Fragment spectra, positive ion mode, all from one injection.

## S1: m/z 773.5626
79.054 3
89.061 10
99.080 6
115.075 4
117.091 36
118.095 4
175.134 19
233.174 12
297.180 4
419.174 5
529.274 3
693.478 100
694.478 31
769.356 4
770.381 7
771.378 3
Ion formula probably C39H81O14+. tR 3.8 min.
Annotated peaks: 89.061 C4H9O2+; 99.080 C6H11O+; 117.091 C6H13O2+; 175.134 C9H19O3+; 233.174 C12H25O4+; 419.174 C15H31O13+; 693.478 C36H69O12+ (C3H12O2 lost)
Candidates for C39H80O14 [M+H]+, with the chance of each: CC(O)COC(C)COC(C)COC(C)COC(C)COC(C)COC(C)COC(C)COC(C)COC(C)COC(C)COC(C)COC(C)CO (23%); none of these (77%)

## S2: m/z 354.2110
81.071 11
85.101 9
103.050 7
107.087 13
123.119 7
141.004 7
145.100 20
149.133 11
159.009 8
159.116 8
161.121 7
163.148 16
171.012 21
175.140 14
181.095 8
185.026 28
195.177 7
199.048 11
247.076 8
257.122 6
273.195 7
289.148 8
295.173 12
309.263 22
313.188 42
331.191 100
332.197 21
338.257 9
By mass alone: 163.148 C12H19+, 149.133 C11H17+, 85.101 C6H13+, 81.071 C6H9+. No confident formula. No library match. tR 3.6 min.

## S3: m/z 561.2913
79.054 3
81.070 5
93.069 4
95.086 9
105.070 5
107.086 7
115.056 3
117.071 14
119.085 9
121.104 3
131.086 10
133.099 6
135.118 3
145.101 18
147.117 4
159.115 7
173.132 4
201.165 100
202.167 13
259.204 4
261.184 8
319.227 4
By mass alone: 145.101 C11H13+, 131.086 C10H11+, 119.085 C9H11+, 107.086 C8H11+, 105.070 C8H9+, 95.086 C7H11+. No confident formula. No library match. tR 3.8 min.

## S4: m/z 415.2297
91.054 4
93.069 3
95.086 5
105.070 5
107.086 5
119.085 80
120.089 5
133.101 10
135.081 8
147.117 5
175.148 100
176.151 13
Ion formula probably C21H35O8+. A better scan would help confirm this. tR 3.7 min.
Annotated peaks: 91.054 C7H7+; 95.086 C7H11+; 105.070 C8H9+; 107.086 C8H11+; 119.085 C9H11+; 133.101 C10H13+; 135.081 C9H11O+; 147.117 C11H15+; 175.148 C13H19+

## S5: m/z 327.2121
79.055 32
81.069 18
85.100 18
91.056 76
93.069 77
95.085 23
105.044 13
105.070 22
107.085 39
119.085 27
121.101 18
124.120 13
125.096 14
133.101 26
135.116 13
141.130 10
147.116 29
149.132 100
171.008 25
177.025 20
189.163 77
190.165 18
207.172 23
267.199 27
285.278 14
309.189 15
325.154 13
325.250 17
By mass alone: 149.132 C11H17+, 133.101 C10H13+, 121.101 C9H13+, 105.070 C8H9+, 95.085 C7H11+, 93.069 C7H9+, 81.069 C6H9+, 79.055 C6H7+. No confident formula. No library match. tR 3.7 min.

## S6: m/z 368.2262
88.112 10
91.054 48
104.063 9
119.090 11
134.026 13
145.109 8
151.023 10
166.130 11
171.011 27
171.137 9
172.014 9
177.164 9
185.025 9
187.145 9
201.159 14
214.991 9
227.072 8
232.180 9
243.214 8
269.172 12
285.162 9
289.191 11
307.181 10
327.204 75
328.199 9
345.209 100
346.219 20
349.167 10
By mass alone: 91.054 C7H7+, 88.112 C5H14N+. Often a marker: 91.054 (benzyl or tropylium); isomers are possible. No confident formula. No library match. tR 3.8 min.

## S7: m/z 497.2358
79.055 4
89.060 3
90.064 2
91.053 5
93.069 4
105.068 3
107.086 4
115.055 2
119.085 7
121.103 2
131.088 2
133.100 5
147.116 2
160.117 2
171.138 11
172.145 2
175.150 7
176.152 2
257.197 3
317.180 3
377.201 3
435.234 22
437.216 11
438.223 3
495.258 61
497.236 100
Ion formula probably C23H38NaO10+. This ion alone may not settle the call. tR 3.6 min.

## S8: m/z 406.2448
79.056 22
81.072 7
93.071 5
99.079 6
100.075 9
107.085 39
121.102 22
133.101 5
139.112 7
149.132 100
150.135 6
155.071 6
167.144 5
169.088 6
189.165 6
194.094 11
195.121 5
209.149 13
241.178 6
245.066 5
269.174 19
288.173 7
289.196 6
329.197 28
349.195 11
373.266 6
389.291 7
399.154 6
Ion formula probably C19H36NO8+. A better scan would help confirm this. tR 3.6 min.
Annotated peaks: 93.071 C7H9+; 107.085 C8H11+; 121.102 C9H13+; 133.101 C10H13+; 139.112 C9H15O+; 149.132 C11H17+; 155.071 C8H11O3+; 167.144 C11H19O+; 194.094 C11H14O3+•; 269.174 C15H25O4+ (C4H11NO4 lost); 329.197 C17H29O6+ (C2H7NO2 lost)

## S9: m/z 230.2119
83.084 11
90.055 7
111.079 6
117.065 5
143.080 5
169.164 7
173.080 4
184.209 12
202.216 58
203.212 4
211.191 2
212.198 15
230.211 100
Ion C13H28NO2+, likely [M+H]+ of C13H27NO2; structure open. A better scan would help confirm this. tR 3.7 min.
Annotated peaks: 90.055 C3H8NO2+ (C10H20 lost); 202.216 C12H28NO+ (CO lost); 230.211 C13H28NO2+ (precursor)

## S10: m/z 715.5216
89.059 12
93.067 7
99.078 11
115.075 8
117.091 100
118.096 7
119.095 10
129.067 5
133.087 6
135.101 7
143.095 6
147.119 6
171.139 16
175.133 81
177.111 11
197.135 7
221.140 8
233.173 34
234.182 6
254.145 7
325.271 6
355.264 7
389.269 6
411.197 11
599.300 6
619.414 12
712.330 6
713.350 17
[M+H]+ of C36H74O13; best candidate, uncertain: PPG (12), CC(O)COC(C)COC(C)COC(C)COC(C)COC(C)COC(C)COC(C)COC(C)COC(C)COC(C)COC(C)CO. Class: Organooxygen compounds. tR 3.6 min.
Annotated peaks: 89.059 C4H9O2+; 115.075 C6H11O2+; 117.091 C6H13O2+; 135.101 C6H15O3+; 171.139 C10H19O2+; 175.133 C9H19O3+; 177.111 C8H17O4+; 355.264 C24H35O2+; 389.269 C24H37O4+
Candidates for C36H74O13 [M+H]+, with the chance of each: PPG (12), CC(O)COC(C)COC(C)COC(C)COC(C)COC(C)COC(C)COC(C)COC(C)COC(C)COC(C)COC(C)CO (52%); none of these (48%)

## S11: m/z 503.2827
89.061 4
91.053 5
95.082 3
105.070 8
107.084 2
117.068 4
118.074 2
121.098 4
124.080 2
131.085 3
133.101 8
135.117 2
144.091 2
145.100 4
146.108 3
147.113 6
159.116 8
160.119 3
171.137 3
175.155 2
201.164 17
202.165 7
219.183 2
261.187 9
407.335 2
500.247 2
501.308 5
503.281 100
By mass alone: 147.113 C6H15N2O2+, 135.117 C10H15+, 133.101 C10H13+, 105.070 C8H9+. No confident formula. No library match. tR 3.7 min.

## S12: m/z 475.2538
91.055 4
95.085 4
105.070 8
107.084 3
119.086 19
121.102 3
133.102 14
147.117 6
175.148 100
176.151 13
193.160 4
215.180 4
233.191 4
By mass alone: 147.117 C11H15+, 133.102 C10H13+, 119.086 C9H11+, 105.070 C8H9+. No confident formula. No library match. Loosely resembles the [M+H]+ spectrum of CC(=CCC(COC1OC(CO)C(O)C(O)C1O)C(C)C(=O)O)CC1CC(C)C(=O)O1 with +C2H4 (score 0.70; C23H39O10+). tR 3.7 min.

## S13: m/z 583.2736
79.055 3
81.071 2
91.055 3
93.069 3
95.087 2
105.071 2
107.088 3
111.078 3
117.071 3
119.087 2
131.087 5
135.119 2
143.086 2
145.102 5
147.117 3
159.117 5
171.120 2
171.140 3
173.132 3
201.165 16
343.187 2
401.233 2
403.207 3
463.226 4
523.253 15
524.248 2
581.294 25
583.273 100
Ion formula probably C27H44NaO12+. A better scan would help confirm this. tR 3.8 min.
Annotated peaks: 79.055 C6H7+; 81.071 C6H9+; 91.055 C7H7+; 93.069 C7H9+; 111.078 C5H12NaO+; 131.087 C10H11+; 143.086 C11H11+; 145.102 C11H13+; 147.117 C11H15+; 159.117 C12H15+; 173.132 C13H17+; 201.165 C15H21+; 343.187 C19H28NaO4+; 403.207 C21H32NaO6+ (C6H12O6 lost); 583.273 C27H44NaO12+ (precursor)

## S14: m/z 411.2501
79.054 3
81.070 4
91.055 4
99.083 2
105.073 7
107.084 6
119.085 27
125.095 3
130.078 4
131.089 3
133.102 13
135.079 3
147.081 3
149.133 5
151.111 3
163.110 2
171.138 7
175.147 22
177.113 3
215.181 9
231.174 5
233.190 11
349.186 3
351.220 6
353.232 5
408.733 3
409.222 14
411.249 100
Ion formula probably C24H36NaO4+. tR 3.7 min.
Annotated peaks: 79.054 C6H7+; 81.070 C6H9+; 91.055 C7H7+; 119.085 C9H11+; 125.095 C8H13O+; 130.078 C10H10+•; 133.102 C10H13+; 135.079 C7H12NaO+; 147.081 C10H11O+; 149.133 C11H17+; 151.111 C10H15O+; 163.110 C9H16NaO+; 171.138 C10H19O2+; 175.147 C13H19+; 231.174 C16H23O+ (C8H13NaO3 lost); 233.190 C16H25O+ (C8H11NaO3 lost); 411.249 C24H36NaO4+ (precursor)

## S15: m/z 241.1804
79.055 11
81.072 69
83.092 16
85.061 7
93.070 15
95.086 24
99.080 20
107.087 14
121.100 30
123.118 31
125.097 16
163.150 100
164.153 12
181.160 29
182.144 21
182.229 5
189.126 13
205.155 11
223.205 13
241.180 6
Composition C14H25O3+; not identified further. A better scan would help confirm this. Much of the strong signal is not assigned to this ion. tR 3.6 min.

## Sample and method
Organism or sample type: Homo sapiens
MS platform: maXis
Sample metadata: extract: 90% ethanol; material: feces (swab extract); method: RP C18 LC-MS/MS positive, maXis qTOF
Project: AMG 500 antibiotics 09222016
Tags: Fecal, American Gut, antibiotic
